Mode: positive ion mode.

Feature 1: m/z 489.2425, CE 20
313.212 <1000> "C19H30NaO2+ (loss of C6H8O6)"
199.021 <861> "C6H8NaO6+"
489.242 <707> "precursor"
314.215 <400>
46.065 <363>
314.175 <261>
135.115 <208> "C10H15+"
453.301 <200>
233.153 <184> "C15H21O2+"
131.050 <179>
229.087 <160>
153.091 <157> "C9H13O2+"
99.008 <155> "C4H3O3+"
277.213 <155> "C16H30NaO2+"
313.103 <149> "C16H18NaO5+ (loss of C9H20O3)"
161.130 <144>
353.165 <144>
123.040 <139> "C5H8NaO2+"
95.012 <136> "C5H3O2+"
245.130 <136>
217.184 <133>
126.064 <128>
184.072 <128> "C9H12O4+•"
191.118 <123>
184.120 <120>
478.321 <117>
141.070 <112> "C11H9+"
191.145 <109>
Interpretation: [M+Na]+ of C25H38O8; a weak lead is Androsterone glucuronide, CC12CCC3C(CCC4CC(OC5OC(C(=O)O)C(O)C(O)C5O)CCC43C)C1CCC2=O or something close to it. Confidence 0.62. Observed at 10.7 min.
Possible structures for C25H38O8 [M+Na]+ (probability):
- Androsterone glucuronide, CC12CCC3C(CCC4CC(OC5OC(C(=O)O)C(O)C(O)C5O)CCC43C)C1CCC2=O: 0.62
- none of these: 0.38

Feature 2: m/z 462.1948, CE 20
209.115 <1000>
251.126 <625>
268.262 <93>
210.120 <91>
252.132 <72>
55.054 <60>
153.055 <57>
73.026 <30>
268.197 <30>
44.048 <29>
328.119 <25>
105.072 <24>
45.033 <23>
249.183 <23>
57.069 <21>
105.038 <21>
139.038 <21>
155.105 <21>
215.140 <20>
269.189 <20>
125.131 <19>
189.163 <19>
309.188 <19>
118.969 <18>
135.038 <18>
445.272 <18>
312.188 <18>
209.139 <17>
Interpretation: Ion formula C20H32NO11+; adduct and structure open. This ion alone may not settle the call. Some main peaks are unassigned, so the spectrum may be mixed. Observed at 10.7 min.

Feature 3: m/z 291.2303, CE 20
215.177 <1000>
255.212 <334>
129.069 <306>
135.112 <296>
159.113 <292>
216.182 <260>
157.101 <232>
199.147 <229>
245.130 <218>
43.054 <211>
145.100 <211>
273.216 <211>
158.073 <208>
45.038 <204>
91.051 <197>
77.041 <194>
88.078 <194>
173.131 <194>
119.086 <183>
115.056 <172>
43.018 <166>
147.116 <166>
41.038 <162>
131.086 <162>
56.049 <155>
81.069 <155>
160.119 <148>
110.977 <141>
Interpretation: Ion formula C19H31O2+; adduct and structure open. Some main peaks are unassigned, so the spectrum may be mixed. Observed at 10.7 min.

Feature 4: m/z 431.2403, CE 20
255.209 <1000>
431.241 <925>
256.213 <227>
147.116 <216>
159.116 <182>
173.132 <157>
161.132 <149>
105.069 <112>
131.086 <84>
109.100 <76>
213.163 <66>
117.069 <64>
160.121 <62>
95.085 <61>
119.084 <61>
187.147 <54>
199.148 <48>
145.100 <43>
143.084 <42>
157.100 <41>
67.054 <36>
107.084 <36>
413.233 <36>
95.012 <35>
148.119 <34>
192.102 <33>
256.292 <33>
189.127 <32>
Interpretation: Ion formula C25H35O6+; adduct and structure open. Observed at 10.7 min.

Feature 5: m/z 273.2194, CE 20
255.209 <1000>
55.053 <463> "C4H7+"
43.054 <416> "C3H7+"
53.039 <328> "C4H5+"
273.218 <206> "precursor"
119.083 <200>
159.117 <196> "C12H15+ (loss of C7H14O)"
131.086 <190>
93.070 <188> "C7H9+ (loss of C12H20O)"
81.070 <187> "C6H9+ (loss of C13H20O)"
215.177 <167>
115.055 <161> "C9H7+ (loss of C10H22O)"
56.964 <155>
145.099 <153>
161.131 <152> "C12H17+ (loss of C7H12O)"
41.039 <143> "C3H5+"
67.053 <134> "C5H7+"
128.058 <132>
117.068 <121>
91.057 <103>
53.941 <102>
147.116 <102> "C11H15+ (loss of C8H14O)"
199.148 <100> "C15H19+ (loss of C4H10O)"
256.211 <97>
71.088 <96>
105.068 <85>
143.082 <82>
213.180 <82>
Interpretation: Ion formula C19H29O+; adduct and structure open. Confidence 0.95. Observed at 10.7 min.

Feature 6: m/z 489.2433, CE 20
489.243 <1000> "precursor"
313.212 <813> "C19H30NaO2+ (loss of C6H8O6)"
199.021 <427> "C6H8NaO6+"
314.172 <314> "C16H26O6+•"
314.214 <115>
170.073 <82> "C12H10O+•"
108.057 <79>
165.163 <77> "C12H21+"
145.101 <75> "C11H13+"
313.102 <75>
387.202 <75>
147.116 <71> "C11H15+"
181.011 <69> "C6H6NaO5+"
311.214 <67>
167.070 <65> "C9H11O3+"
229.084 <65> "C14H13O3+"
173.125 <63>
315.125 <59>
141.072 <54>
246.071 <54>
169.065 <52> "C12H9O+"
215.071 <52>
356.220 <52>
119.085 <51> "C9H11+"
248.212 <50>
259.122 <50>
164.980 <48>
162.999 <47> "C6H4NaO4+"
Interpretation: [M+Na]+ of C25H38O8; a weak lead is Androsterone glucuronide, CC12CCC3C(CCC4CC(OC5OC(C(=O)O)C(O)C(O)C5O)CCC43C)C1CCC2=O or something close to it. Class: Steroids and steroid derivatives. Confidence 0.62. Observed at 10.7 min.
Possible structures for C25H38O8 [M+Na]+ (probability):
- Androsterone glucuronide, CC12CCC3C(CCC4CC(OC5OC(C(=O)O)C(O)C(O)C5O)CCC43C)C1CCC2=O: 0.62
- none of these: 0.38

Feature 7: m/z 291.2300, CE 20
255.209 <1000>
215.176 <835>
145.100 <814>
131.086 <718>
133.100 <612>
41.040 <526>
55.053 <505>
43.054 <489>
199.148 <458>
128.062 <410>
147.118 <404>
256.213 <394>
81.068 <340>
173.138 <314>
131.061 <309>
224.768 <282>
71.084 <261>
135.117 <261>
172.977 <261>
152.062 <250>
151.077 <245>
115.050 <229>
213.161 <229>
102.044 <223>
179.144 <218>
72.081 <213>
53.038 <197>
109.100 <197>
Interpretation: Ion formula C19H31O2+; adduct and structure open. Observed at 10.7 min.

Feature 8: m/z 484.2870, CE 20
255.209 <1000> "C19H27+"
273.220 <830> "C19H29O+"
162.112 <395> "C7H16NO3+"
291.228 <243>
309.203 <219>
431.240 <171> "C25H35O6+ (loss of 2 H2O + NH3)"
159.117 <169> "C12H15+"
173.130 <139>
449.249 <139>
215.179 <121> "C16H23+"
484.288 <120> "precursor"
274.225 <118>
81.070 <117> "C6H9+"
147.117 <114> "C11H15+"
121.064 <106> "C8H9O+"
213.163 <102> "C16H21+"
256.213 <102>
431.274 <99>
145.100 <96> "C11H13+"
218.993 <92>
123.120 <91>
131.086 <91> "C10H11+"
292.268 <89>
247.206 <87>
123.081 <84> "C8H11O+"
292.236 <81>
133.100 <77> "C10H13+"
137.095 <77> "C9H13O+"
Interpretation: Best ion formula, uncertain: C25H42NO8+. Confidence 0.66. Observed at 10.7 min.

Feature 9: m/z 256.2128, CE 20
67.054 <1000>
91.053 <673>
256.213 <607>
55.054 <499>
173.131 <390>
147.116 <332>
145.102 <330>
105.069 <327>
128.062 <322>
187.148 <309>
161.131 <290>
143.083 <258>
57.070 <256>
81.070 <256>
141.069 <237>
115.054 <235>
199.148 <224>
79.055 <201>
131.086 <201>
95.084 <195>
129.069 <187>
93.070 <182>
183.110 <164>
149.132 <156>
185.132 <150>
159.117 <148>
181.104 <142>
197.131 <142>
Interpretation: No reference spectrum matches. No confident formula. Low-mass fragments fit 55.054 C4H7+. Observed at 10.7 min.

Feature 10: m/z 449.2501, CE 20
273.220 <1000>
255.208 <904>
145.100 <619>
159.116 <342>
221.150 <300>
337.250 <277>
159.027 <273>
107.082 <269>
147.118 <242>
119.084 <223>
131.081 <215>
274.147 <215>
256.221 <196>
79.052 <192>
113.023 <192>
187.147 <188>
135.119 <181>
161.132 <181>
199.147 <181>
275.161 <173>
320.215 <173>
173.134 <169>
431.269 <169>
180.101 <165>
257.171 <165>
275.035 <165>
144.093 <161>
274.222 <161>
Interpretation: Best ion formula, uncertain: C25H37O7+. A better scan would help confirm this. Observed at 10.7 min.

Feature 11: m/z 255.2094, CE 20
255.209 <1000> "precursor"
43.054 <158> "C3H7+"
128.062 <154> "C10H8+•"
55.055 <130> "C4H7+"
105.069 <125> "C8H9+ (loss of C11H18)"
159.116 <121> "C12H15+ (loss of C7H12)"
142.077 <114> "C11H10+•"
199.146 <104>
119.084 <102> "C9H11+ (loss of C10H16)"
171.115 <93>
145.102 <88>
131.084 <85> "C10H11+ (loss of C9H16)"
227.178 <84> "C17H23+ (loss of C2H4)"
121.099 <75>
173.131 <69> "C13H17+ (loss of C6H10)"
67.053 <68>
79.053 <67> "C6H7+ (loss of C13H20)"
161.132 <66> "C12H17+ (loss of C7H10)"
197.131 <63>
109.100 <61> "C8H13+ (loss of C11H14)"
81.069 <60> "C6H9+ (loss of C13H18)"
146.104 <59>
45.033 <58>
118.072 <58>
91.052 <53>
188.152 <51>
115.054 <49> "C9H7+ (loss of C10H20)"
147.114 <47>
Interpretation: Best ion formula, uncertain: C19H27+. Confidence 0.59. Observed at 10.7 min.

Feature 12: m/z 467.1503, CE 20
291.119 <1000> "C14H20NaO5+ (loss of C6H8O6)"
255.210 <459>
273.220 <202>
292.122 <134>
215.179 <91> "C16H23+"
147.117 <69> "C11H15+"
133.100 <55> "C10H13+"
467.149 <52> "precursor"
173.133 <51> "C13H17+"
145.101 <51> "C11H13+"
291.231 <51>
256.212 <46>
159.117 <46> "C12H15+"
45.033 <41> "C2H5O+"
107.085 <40> "C8H11+"
135.117 <35>
213.162 <34>
119.084 <29>
161.131 <27>
157.101 <26>
43.055 <25>
199.146 <25>
172.118 <24>
273.106 <23>
160.120 <22>
55.055 <21>
274.222 <20>
293.128 <19>
Interpretation: Ion C20H28NaO11+, likely [M+Na]+ of C20H28O11; structure open. Confidence 0.85. Observed at 10.7 min.
Possible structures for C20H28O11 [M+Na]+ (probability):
- CC12CCC(C(=O)OC3OC(C(=O)O)C(O)C(O)C3O)C(CCC(=O)O)C1CCC2=O: 0.16
- none of these: 0.84

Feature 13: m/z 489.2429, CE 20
489.244 <1000> "precursor"
199.021 <589> "C6H8NaO6+"
313.212 <572> "C19H30NaO2+ (loss of C6H8O6)"
314.174 <153>
314.216 <115>
331.221 <113>
55.053 <84> "C4H7+"
315.177 <83> "C14H28NaO6+ (loss of C11H10O2)"
200.022 <69>
157.011 <56>
104.055 <45>
277.216 <45> "C18H29O2+"
112.076 <44>
313.095 <40>
185.130 <36>
133.100 <35> "C10H13+"
104.043 <34>
173.132 <34> "C13H17+"
41.040 <34>
221.189 <32> "C15H25O+"
176.143 <30>
199.045 <30> "C5H11O8+"
95.014 <29>
151.104 <28>
163.111 <28> "C11H15O+"
69.068 <27>
358.163 <27>
412.802 <27>
Interpretation: [M+Na]+ of C25H38O8; a weak lead is Androsterone glucuronide, CC12CCC3C(CCC4CC(OC5OC(C(=O)O)C(O)C(O)C5O)CCC43C)C1CCC2=O or something close to it. Confidence 0.52. Observed at 10.7 min.
Possible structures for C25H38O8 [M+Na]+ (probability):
- Androsterone glucuronide, CC12CCC3C(CCC4CC(OC5OC(C(=O)O)C(O)C(O)C5O)CCC43C)C1CCC2=O: 0.32
- none of these: 0.68

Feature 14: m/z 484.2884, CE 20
273.219 <1000> "C19H29O+"
255.210 <668> "C19H27+"
291.230 <393> "C19H31O2+ (loss of C6H11NO6)"
141.018 <249> "C6H5O4+"
274.223 <179>
45.033 <175> "C2H5O+"
256.215 <168>
292.233 <145>
187.148 <140> "C14H19+"
159.117 <138> "C12H15+"
215.177 <137>
145.101 <131> "C11H13+"
309.202 <121>
135.116 <111> "C10H15+"
431.238 <107>
43.054 <85> "C3H7+"
151.074 <83> "C9H11O2+"
175.147 <81> "C13H19+"
449.252 <79> "C25H37O7+ (loss of H2O + NH3)"
147.115 <72>
308.254 <72>
174.135 <67>
228.182 <67>
202.166 <65>
213.165 <64>
61.044 <63>
432.243 <60>
484.291 <57> "precursor"
Interpretation: Likely Androsterone glucuronide, CC12CCC3C(CCC4CC(OC5OC(C(=O)O)C(O)C(O)C5O)CCC43C)C1CCC2=O or a close isomer (C25H38O8, [M+NH4]+). Class: Steroids and steroid derivatives. Confidence 0.71. Observed at 10.7 min.
Possible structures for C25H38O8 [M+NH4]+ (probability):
- Androsterone glucuronide, CC12CCC3C(CCC4CC(OC5OC(C(=O)O)C(O)C(O)C5O)CCC43C)C1CCC2=O: 0.71
- 5alpha-dihydrotestosterone 17-O-(beta-glucuronate), CC12CCC(=O)CC1CCC1C2CCC2(C)C(OC3OC(C(=O)O)C(O)C(O)C3O)CCC12: 0.05
- none of these: 0.24

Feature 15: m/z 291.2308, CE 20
215.178 <1000> "C16H23+ (loss of C3H8O2)"
255.209 <737> "C19H27+ (loss of 2 H2O)"
145.101 <481> "C11H13+ (loss of C8H18O2)"
135.116 <471> "C10H15+ (loss of C9H16O2)"
105.070 <389> "C8H9+ (loss of C11H22O2)"
119.086 <362> "C9H11+ (loss of C10H20O2)"
199.148 <348>
159.116 <329> "C12H15+ (loss of C7H16O2)"
81.069 <314> "C6H9+"
55.054 <292> "C4H7+"
161.131 <287> "C12H17+ (loss of C7H14O2)"
128.060 <275>
133.102 <256>
121.101 <222> "C9H13+ (loss of C10H18O2)"
156.093 <210> "C12H12+•"
147.119 <208>
43.018 <205> "C2H3O+"
93.069 <198> "C7H9+ (loss of C12H22O2)"
53.039 <188> "C4H5+"
61.039 <159>
256.212 <147>
173.133 <142>
186.134 <142>
110.145 <135>
157.102 <135>
273.225 <133>
161.062 <126>
227.180 <126>
Interpretation: Ion C19H31O2+, likely [M+H]+ of C19H30O2; structure open. Class: Steroids and steroid derivatives. Confidence 0.85. Observed at 10.7 min.
Possible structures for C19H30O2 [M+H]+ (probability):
- Androsterone, CC12CCC3C(CCC4CC(O)CCC43C)C1CCC2=O: 0.23
- CC12CC(=O)CC1CCC1C2CCC2(C)C1CCC2(C)O: 0.12
- CC12CCC(O)CC1CCC1C3CCC(=O)CC3CCC12: 0.11
- CC1(O)CCC2C(CCC3C2CCC2(C)C(=O)CCC32)C1: 0.10
- 3-Hydroxyandrostan-16-one, CC12CCC3C(CCC4CC(O)CCC43C)C1CC(=O)C2: 0.09
- none of these: 0.35

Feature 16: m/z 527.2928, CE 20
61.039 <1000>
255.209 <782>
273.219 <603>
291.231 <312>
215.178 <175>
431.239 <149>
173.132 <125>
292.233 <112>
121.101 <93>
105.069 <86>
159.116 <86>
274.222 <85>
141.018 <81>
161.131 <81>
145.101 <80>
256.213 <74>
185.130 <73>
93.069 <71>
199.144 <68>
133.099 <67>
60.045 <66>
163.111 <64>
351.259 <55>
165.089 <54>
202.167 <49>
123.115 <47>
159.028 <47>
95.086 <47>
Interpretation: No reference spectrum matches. No confident formula. Low-mass fragments fit 173.132 C13H17+, 163.111 C11H15O+, 159.116 C12H15+, 145.101 C11H13+, 141.018 C6H5O4+, 105.069 C8H9+. Observed at 10.7 min.

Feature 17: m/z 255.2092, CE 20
255.208 <1000> "precursor"
199.147 <239> "C15H19+ (loss of C4H8)"
128.061 <202>
105.069 <176> "C8H9+ (loss of C11H18)"
185.131 <128> "C14H17+ (loss of C5H10)"
173.131 <127> "C13H17+ (loss of C6H10)"
143.084 <119> "C11H11+ (loss of C8H16)"
145.099 <104>
159.116 <102> "C12H15+ (loss of C7H12)"
171.116 <102> "C13H15+ (loss of C6H12)"
81.069 <101> "C6H9+ (loss of C13H18)"
187.146 <101>
41.039 <93> "C3H5+"
55.053 <85> "C4H7+"
201.162 <80>
117.070 <79> "C9H9+ (loss of C10H18)"
119.084 <71> "C9H11+ (loss of C10H16)"
142.076 <70>
227.178 <68> "C17H23+ (loss of C2H4)"
131.085 <65> "C10H11+ (loss of C9H16)"
175.148 <64> "C13H19+ (loss of C6H8)"
161.131 <63>
132.089 <62>
172.122 <60>
129.070 <57>
91.053 <56> "C7H7+ (loss of C12H20)"
79.054 <53> "C6H7+ (loss of C13H20)"
45.031 <52>
Interpretation: Best ion formula, uncertain: C19H27+. Confidence 0.57. Observed at 10.7 min.

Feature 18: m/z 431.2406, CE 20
255.209 <1000> "C19H27+ (loss of C6H8O6)"
431.240 <549> "precursor"
161.132 <252> "C12H17+"
145.100 <193> "C11H13+"
147.116 <176> "C11H15+"
105.068 <137>
159.115 <126> "C12H15+"
256.212 <109>
173.132 <86> "C13H17+"
133.100 <73> "C10H13+"
119.084 <63> "C9H11+"
185.133 <57>
134.104 <53>
107.085 <52> "C8H11+"
174.133 <51>
131.084 <49>
117.068 <47>
143.083 <43>
148.119 <42>
201.162 <36>
81.069 <31>
213.164 <28>
135.117 <28>
257.215 <26>
160.120 <24>
199.995 <24>
240.184 <24>
59.049 <23>
Interpretation: Likely Androsterone glucuronide, CC12CCC3C(CCC4CC(OC5OC(C(=O)O)C(O)C(O)C5O)CCC43C)C1CCC2=O or a close isomer (C25H38O8, [M+H-2H2O]+). Class: Steroids and steroid derivatives. Confidence 0.80. Observed at 10.7 min.
Possible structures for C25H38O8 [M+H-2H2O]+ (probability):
- Androsterone glucuronide, CC12CCC3C(CCC4CC(OC5OC(C(=O)O)C(O)C(O)C5O)CCC43C)C1CCC2=O: 0.80
- 5alpha-dihydrotestosterone 17-O-(beta-glucuronate), CC12CCC(=O)CC1CCC1C2CCC2(C)C(OC3OC(C(=O)O)C(O)C(O)C3O)CCC12: 0.06
- none of these: 0.14

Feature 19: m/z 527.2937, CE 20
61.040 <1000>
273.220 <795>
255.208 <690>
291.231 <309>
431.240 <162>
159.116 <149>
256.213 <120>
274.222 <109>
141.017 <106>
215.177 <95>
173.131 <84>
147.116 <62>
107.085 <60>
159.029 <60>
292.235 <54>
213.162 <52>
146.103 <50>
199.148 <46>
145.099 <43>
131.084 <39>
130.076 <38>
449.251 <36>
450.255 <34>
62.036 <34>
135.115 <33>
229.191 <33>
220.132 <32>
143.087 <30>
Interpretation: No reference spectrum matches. No confident formula. Low-mass fragments fit 159.116 C12H15+, 147.116 C11H15+, 107.085 C8H11+. Observed at 10.7 min.

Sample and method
Organism: Homo sapiens
MS platform: Bruker TIMS tof MS
Study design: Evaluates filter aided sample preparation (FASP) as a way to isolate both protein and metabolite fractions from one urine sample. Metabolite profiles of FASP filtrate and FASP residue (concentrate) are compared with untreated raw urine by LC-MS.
Material: urine
Extract: FASP residue (concentrate)
Sample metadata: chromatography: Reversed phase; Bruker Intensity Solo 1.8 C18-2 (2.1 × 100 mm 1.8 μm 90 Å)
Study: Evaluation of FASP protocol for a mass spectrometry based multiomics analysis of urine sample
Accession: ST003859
